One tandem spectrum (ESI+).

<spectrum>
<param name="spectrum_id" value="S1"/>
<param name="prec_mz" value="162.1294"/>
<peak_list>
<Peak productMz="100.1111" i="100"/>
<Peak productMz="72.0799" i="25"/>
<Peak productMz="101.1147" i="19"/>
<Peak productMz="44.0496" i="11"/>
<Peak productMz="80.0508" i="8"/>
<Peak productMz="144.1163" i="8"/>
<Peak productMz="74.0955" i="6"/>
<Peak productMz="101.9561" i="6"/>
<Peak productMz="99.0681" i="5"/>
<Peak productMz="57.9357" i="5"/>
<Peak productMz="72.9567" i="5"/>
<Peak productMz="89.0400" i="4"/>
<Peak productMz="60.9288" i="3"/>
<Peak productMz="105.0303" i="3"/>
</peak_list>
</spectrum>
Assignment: Fragments with one fitting formula: 72.0799 C4H10N+, 44.0496 C2H6N+.

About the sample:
Organism: Homo sapiens
Instrument: 6545 Q-TOF LC/MS
Data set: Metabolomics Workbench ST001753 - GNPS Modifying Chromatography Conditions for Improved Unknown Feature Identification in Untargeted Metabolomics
